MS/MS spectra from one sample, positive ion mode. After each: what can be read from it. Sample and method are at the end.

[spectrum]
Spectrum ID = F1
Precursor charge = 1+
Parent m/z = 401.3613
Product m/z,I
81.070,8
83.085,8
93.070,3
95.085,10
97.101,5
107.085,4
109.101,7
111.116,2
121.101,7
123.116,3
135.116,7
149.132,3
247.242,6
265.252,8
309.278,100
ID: Tentative composition C24H49O4+. This ion alone may not settle the call. Much of the strong signal is not assigned to this ion. Retention time: 7.1 min.

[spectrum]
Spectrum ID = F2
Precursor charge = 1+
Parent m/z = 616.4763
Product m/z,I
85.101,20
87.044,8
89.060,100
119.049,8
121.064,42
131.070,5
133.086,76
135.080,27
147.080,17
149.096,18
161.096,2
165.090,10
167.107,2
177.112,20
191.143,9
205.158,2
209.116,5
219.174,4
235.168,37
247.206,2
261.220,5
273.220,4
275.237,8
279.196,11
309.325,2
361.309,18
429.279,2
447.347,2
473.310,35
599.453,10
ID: Ranked ion formulas (unconfirmed): C34H66NO8+, score 0.88. Under C34H66NO8+: fragment formulas: 473.310 C25H45O8+, 279.196 C17H27O3+, 275.237 C19H31O+, 261.220 C18H29O+, 235.168 C15H23O2+, 219.174 C15H23O+, 209.116 C12H17O3+, 191.143 C13H19O+, 165.090 C10H13O2+, 149.096 C10H13O+, 147.080 C10H11O+, 135.080 C9H11O+, 131.070 C6H11O3+, 121.064 C8H9O+, 119.049 C8H7O+, 87.044 C4H7O2+, 85.101 C6H13+. Retention time: 6.8 min.

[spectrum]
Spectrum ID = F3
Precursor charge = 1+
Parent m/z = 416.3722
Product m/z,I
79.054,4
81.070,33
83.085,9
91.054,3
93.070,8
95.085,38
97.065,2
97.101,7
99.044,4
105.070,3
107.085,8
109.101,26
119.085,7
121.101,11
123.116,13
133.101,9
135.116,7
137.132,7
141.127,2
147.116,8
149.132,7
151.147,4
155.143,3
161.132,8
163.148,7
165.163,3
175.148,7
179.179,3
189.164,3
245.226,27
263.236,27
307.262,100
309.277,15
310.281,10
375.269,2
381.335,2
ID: The ion is C24H50NO4+. This scan alone may not settle the call. Much of the strong signal is not assigned to this ion. Retention time: 6.8 min.

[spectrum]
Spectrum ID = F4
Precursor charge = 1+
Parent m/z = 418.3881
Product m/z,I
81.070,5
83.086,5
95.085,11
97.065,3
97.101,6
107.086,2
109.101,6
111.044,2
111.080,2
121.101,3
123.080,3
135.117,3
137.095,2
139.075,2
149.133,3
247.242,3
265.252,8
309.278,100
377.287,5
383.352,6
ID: The ion is C24H52NO4+. This scan alone may not settle the call. Much of the strong signal is not assigned to this ion. Retention time: 7.1 min.

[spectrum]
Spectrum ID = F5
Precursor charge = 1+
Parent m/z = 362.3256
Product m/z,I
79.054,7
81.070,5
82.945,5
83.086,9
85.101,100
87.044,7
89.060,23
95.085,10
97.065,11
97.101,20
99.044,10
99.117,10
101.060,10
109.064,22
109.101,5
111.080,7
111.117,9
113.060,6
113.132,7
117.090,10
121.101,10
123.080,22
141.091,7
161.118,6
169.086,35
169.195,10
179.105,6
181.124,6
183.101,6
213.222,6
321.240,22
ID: Tentative composition C20H44NO4+. (p = 0.82). Retention time: 6.9 min.
Annotated peaks: 169.195 C12H25+; 161.118 C8H17O3+; 141.091 C8H13O2+; 123.080 C8H11O+; 121.101 C9H13+; 117.090 C6H13O2+; 113.132 C8H17+; 113.060 C6H9O2+; 111.117 C8H15+; 111.080 C7H11O+; 109.101 C8H13+; 109.064 C7H9O+; 101.060 C5H9O2+; 99.117 C7H15+; 99.044 C5H7O2+; 97.101 C7H13+; 97.065 C6H9O+; 95.085 C7H11+; 87.044 C4H7O2+; 85.101 C6H13+; 83.086 C6H11+; 81.070 C6H9+; 79.054 C6H7+

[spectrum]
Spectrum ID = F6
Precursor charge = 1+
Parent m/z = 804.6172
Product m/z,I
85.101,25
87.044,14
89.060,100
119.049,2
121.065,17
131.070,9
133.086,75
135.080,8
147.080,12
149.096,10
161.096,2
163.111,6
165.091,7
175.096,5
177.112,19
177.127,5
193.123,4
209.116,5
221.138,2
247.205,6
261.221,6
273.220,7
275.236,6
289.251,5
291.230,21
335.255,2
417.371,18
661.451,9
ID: Tentatively CCCCCCCCCCCCCCCCCCc1ccc(OCCOCCOCCOCCOCCOCCOCCOCCOCCOCCO)cc1 or a related isomer (C44H82O11, [M+NH4]+). (p = 0.51). Retention time: 7.5 min.
Possible structures for C44H82O11 [M+NH4]+ (probability): 32% CCCCCCCCCCCCCCCCCCc1ccc(OCCOCCOCCOCCOCCOCCOCCOCCOCCOCCO)cc1; 68% something else
Annotated peaks: 661.451 C35H65O11+; 417.371 C28H49O2+; 291.230 C19H31O2+; 289.251 C20H33O+; 275.236 C19H31O+; 273.220 C19H29O+; 261.221 C18H29O+; 247.205 C17H27O+; 209.116 C12H17O3+; 193.123 C12H17O2+; 177.127 C12H17O+; 175.096 C8H15O4+; 165.091 C10H13O2+; 163.111 C11H15O+; 149.096 C10H13O+; 147.080 C10H11O+; 135.080 C9H11O+; 131.070 C6H11O3+; 121.065 C8H9O+; 87.044 C4H7O2+; 85.101 C6H13+

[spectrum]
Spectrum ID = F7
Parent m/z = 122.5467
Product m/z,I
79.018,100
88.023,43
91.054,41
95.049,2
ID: Not annotated. Retention time: 9.9 min.

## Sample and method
Sample origin: Homo sapiens
Instrument: Q Exactive
Preparation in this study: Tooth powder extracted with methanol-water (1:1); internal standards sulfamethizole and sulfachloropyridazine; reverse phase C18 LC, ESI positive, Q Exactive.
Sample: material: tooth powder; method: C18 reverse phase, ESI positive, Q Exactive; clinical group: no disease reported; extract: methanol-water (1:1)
Title: phase2 1000 teeth
Tags: Teeth, Stains
Accession: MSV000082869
